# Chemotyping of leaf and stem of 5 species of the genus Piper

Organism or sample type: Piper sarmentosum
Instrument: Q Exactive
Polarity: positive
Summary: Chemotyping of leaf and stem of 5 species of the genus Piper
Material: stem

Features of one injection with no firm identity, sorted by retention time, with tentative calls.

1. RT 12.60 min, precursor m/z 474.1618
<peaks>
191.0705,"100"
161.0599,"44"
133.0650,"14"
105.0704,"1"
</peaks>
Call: Likely formula C20H24O12 ([M+NH4]+, ion C20H28NO12+). This scan alone may not settle the call.
Peak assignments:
- m/z 133.0650 C9H9O+
- m/z 161.0599 C10H9O2+
- m/z 191.0705 C11H11O3+

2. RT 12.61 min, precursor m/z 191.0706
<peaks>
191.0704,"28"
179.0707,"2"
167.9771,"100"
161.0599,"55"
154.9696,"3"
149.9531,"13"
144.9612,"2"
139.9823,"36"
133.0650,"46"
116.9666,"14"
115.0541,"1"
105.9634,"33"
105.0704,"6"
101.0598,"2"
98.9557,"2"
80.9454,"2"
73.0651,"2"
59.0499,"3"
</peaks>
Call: Ion formula probably C11H11O3+. The call may need more than this one scan. Some main peaks are unassigned, so the spectrum may be mixed.

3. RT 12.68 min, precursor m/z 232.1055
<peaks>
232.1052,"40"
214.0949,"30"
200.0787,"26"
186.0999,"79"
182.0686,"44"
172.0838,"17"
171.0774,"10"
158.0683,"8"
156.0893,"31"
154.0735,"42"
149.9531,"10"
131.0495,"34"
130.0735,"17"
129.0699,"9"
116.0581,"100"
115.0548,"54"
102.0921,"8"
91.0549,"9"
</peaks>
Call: The ion is C14H15O3+. What was isolated is the M+1 isotope of that ion.

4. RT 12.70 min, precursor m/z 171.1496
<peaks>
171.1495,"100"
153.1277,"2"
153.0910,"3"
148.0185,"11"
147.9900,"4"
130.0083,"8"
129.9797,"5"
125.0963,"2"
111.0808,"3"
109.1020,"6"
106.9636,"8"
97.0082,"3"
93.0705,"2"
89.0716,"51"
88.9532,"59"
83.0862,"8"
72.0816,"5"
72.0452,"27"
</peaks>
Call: The ion is C9H19N2O+.
Peak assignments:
- m/z 72.0452 C3H6NO+ (loss of C6H13N)
- m/z 72.0816 C4H10N+ (loss of C5H9NO)
- m/z 83.0862 C6H11+ (loss of C3H8N2O)
- m/z 89.0716 C3H9N2O+ (loss of C6H10)
- m/z 109.1020 C8H13+ (loss of CH6N2O)
- m/z 111.0808 C7H11O+ (loss of C2H8N2)
- m/z 171.1495 C9H19N2O+ precursor

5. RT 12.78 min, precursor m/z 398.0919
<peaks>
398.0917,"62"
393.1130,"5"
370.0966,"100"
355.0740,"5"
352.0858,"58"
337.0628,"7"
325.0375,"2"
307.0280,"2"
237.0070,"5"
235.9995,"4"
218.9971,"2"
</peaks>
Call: Losses from the precursor: CO to 370.0966, CH2O2 to 352.0858.

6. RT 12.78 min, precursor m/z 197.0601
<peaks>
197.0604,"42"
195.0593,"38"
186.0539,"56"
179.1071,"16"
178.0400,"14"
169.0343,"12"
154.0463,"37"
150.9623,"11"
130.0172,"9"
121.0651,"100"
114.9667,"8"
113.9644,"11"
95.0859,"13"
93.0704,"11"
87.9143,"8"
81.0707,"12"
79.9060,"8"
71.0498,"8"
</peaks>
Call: Fragments with one fitting formula: 121.0651 C8H9O+.

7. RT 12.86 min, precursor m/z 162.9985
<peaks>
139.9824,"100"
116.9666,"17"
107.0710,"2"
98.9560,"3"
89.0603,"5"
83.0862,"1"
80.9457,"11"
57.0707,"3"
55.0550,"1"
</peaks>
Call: Reads as inorganic or metal-containing ion.

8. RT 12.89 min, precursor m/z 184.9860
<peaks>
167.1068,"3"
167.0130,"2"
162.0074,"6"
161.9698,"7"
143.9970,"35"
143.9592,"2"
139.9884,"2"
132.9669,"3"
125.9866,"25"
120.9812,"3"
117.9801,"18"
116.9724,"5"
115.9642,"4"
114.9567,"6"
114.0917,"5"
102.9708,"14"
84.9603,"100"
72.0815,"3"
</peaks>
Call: Reads as inorganic or metal-containing ion.

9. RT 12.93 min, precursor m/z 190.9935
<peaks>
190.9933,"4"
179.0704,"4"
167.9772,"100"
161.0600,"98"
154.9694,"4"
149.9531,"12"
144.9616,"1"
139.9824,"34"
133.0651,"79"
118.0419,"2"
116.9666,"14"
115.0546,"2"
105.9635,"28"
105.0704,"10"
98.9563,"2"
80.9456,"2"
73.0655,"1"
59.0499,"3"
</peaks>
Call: Reads as inorganic or metal-containing ion. This scan alone may not settle the call.

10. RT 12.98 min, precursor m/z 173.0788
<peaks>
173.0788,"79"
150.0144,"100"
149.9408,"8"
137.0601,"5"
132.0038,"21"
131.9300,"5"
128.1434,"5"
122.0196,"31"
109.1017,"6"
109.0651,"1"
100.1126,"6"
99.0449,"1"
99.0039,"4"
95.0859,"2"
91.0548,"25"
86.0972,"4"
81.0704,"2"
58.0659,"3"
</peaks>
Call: The ion is C6H14NaO4+. Another ion of the same compound would help confirm this. Some main peaks are unassigned, so the spectrum may be mixed.

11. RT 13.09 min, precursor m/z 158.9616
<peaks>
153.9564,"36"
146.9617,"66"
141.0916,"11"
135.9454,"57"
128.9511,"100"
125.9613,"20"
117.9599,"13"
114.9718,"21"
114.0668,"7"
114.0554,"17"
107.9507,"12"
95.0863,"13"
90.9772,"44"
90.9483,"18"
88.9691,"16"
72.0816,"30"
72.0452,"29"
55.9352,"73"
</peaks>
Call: Reads as inorganic or metal-containing ion. This scan alone may not settle the call.

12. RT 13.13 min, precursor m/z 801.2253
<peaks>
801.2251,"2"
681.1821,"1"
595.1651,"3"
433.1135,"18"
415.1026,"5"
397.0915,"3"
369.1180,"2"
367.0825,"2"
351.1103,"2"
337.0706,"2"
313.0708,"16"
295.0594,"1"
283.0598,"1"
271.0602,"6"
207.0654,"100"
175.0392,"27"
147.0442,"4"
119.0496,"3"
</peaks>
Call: Tentatively 6'''-O-Sinapoylsaponarin, COc1cc(C=CC(=O)OCC2OC(Oc3cc4oc(-c5ccc(O)cc5)cc(=O)c4c(O)c3C3OC(CO)C(O)C(O)C3O)C(O)C(O)C2O)cc(OC)c1O or a related isomer (C38H40O19, [M+H]+).
Structure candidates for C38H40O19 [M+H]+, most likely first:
- 6'''-O-Sinapoylsaponarin, COc1cc(C=CC(=O)OCC2OC(Oc3cc4oc(-c5ccc(O)cc5)cc(=O)c4c(O)c3C3OC(CO)C(O)C(O)C3O)C(O)C(O)C2O)cc(OC)c1O, p=0.14
- 2''-O-(6-sinapoylglucosyl)isovitexin, COc1cc(C=CC(=O)OCC2OC(OC3C(c4c(O)cc5oc(-c6ccc(O)cc6)cc(=O)c5c4O)OC(CO)C(O)C3O)C(O)C(O)C2O)cc(OC)c1O, p=0.09
- none of these, p=0.77
Peak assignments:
- m/z 147.0442 C9H7O2+
- m/z 175.0392 C10H7O3+
- m/z 207.0654 C11H11O4+
- m/z 271.0602 C15H11O5+
- m/z 313.0708 C17H13O6+
- m/z 415.1026 C21H19O9+
- m/z 433.1135 C21H21O10+
- m/z 801.2251 C38H41O19+ precursor

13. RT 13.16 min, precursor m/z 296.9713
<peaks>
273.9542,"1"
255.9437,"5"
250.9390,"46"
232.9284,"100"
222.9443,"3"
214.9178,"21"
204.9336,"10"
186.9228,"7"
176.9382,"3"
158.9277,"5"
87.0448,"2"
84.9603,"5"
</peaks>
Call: Reads as inorganic or metal-containing ion.

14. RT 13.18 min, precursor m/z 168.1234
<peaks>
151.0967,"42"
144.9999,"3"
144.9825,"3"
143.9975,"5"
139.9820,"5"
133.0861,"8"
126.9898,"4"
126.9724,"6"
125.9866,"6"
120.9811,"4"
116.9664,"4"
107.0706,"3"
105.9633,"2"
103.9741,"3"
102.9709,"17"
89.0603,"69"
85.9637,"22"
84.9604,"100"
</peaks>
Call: Likely formula C6H14O4 ([M+NH4]+, ion C6H18NO4+). Some main peaks are unassigned, so the spectrum may be mixed.

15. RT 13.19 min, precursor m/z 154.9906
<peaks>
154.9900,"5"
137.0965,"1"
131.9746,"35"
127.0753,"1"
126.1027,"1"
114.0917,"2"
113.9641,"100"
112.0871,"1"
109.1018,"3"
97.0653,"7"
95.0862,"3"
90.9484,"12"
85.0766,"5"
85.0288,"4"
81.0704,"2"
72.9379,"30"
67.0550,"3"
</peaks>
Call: Reads as inorganic or metal-containing ion.

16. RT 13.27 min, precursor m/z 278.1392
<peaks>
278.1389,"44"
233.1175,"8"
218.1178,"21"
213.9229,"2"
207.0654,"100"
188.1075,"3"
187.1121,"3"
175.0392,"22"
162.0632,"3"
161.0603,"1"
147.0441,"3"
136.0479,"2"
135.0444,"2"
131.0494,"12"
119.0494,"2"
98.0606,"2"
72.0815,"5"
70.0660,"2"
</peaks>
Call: Likely formula C15H19NO4 ([M+H]+, ion C15H20NO4+). Likely class: Cinnamic acids and derivatives.
Structure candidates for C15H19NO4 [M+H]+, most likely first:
- COc1cc(C=CC(=O)N2CCCC2)cc(OC)c1O (in silico), p=0.17
- none of these, p=0.83
Peak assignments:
- m/z 72.0815 C4H10N+
- m/z 131.0494 C9H7O+ (loss of C6H13NO3)
- m/z 175.0392 C10H7O3+ (loss of C5H13NO)
- m/z 207.0654 C11H11O4+ (loss of C4H9N)
- m/z 218.1178 C13H16NO2+ (loss of C2H4O2)
- m/z 233.1175 C14H17O3+ (loss of CH3NO)
- m/z 278.1389 C15H20NO4+ precursor

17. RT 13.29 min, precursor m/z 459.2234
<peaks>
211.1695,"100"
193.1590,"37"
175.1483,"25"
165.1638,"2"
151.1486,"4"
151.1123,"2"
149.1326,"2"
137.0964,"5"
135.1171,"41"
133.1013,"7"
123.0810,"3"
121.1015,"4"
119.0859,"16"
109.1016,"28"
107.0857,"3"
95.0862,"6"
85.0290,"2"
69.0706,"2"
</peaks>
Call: Tentatively CC1=CC(=O)CC(C)(C)C1CCC(C)OC1OC(COC(=O)CC(=O)O)C(O)C(O)C1O or a related isomer (C22H34O10, [M+H]+). Likely class: Fatty Acyls.
Structure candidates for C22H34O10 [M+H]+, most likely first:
- CC1=CC(=O)CC(C)(C)C1CCC(C)OC1OC(COC(=O)CC(=O)O)C(O)C(O)C1O, p=0.70
- none of these, p=0.30
Peak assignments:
- m/z 95.0862 C7H11+
- m/z 109.1016 C8H13+
- m/z 119.0859 C9H11+
- m/z 121.1015 C9H13+
- m/z 133.1013 C10H13+
- m/z 135.1171 C10H15+
- m/z 137.0964 C9H13O+
- m/z 175.1483 C13H19+
- m/z 193.1590 C13H21O+
- m/z 211.1695 C13H23O2+

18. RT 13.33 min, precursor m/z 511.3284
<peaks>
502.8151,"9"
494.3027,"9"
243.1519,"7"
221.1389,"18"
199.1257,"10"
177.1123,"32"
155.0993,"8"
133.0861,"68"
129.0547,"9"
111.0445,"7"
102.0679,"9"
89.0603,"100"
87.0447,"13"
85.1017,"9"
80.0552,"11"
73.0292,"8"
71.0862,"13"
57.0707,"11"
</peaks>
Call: Formula candidates: C28H47O8+ (score 0.58, explains 57%). If right, neutral C28H46O8, [M+H]+. Under C28H47O8+: peaks explained: 129.0547 C6H9O3+, 111.0445 C6H7O2+, 87.0447 C4H7O2+, 85.1017 C6H13+, 73.0292 C3H5O2+, 71.0862 C5H11+, 57.0707 C4H9+.

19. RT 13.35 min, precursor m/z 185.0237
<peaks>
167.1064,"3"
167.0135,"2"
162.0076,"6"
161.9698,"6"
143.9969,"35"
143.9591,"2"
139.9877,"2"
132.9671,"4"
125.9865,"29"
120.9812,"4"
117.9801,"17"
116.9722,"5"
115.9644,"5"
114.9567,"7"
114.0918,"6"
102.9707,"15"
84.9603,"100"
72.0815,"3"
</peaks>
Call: Reads as inorganic or metal-containing ion.

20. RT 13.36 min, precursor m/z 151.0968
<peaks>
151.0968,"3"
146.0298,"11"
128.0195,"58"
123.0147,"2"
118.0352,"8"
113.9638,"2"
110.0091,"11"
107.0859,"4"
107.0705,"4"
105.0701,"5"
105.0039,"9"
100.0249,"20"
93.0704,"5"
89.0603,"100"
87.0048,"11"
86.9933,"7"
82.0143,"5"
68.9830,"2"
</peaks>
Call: Likely Triethylene glycol, OCCOCCOCCO (C6H14O4, [M+H]+). Some main peaks are unassigned, so the spectrum may be mixed.

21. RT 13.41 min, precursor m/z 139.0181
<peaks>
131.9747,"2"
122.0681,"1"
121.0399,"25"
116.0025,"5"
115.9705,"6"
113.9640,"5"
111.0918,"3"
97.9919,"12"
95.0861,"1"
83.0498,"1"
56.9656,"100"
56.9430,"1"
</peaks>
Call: Probably not a sample metabolite as such: calcium adduct ion, CaC4H7N2O+.

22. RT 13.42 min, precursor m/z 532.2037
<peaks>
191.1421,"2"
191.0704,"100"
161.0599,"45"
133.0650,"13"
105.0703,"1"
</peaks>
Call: Likely formula C23H30O13 ([M+NH4]+, ion C23H34NO13+). This scan alone may not settle the call.
Peak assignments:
- m/z 133.0650 C9H9O+
- m/z 161.0599 C10H9O2+
- m/z 191.0704 C11H11O3+

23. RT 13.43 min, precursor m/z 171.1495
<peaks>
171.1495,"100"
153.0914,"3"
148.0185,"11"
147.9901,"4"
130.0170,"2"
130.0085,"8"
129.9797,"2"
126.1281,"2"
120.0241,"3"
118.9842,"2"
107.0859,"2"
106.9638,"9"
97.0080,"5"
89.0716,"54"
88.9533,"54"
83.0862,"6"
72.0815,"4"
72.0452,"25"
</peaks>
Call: The ion is C9H19N2O+.
Peak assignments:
- m/z 72.0452 C3H6NO+ (loss of C6H13N)
- m/z 72.0815 C4H10N+ (loss of C5H9NO)
- m/z 83.0862 C6H11+ (loss of C3H8N2O)
- m/z 89.0716 C3H9N2O+ (loss of C6H10)
- m/z 171.1495 C9H19N2O+ precursor

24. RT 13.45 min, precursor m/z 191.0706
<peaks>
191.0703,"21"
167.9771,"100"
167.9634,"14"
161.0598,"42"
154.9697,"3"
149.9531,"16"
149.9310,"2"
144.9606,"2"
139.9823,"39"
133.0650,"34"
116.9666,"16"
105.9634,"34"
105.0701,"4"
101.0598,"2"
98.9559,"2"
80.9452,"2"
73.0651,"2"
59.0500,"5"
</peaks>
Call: Ion formula probably C11H11O3+. The call may need more than this one scan. Some main peaks are unassigned, so the spectrum may be mixed.

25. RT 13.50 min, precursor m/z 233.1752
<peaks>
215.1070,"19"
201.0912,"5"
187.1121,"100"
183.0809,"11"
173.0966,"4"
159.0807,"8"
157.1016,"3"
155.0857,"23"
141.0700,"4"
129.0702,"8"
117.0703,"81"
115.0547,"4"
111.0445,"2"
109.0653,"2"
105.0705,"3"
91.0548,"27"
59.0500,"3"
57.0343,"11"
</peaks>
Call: The ion is C12H25O4+. This scan alone may not settle the call.
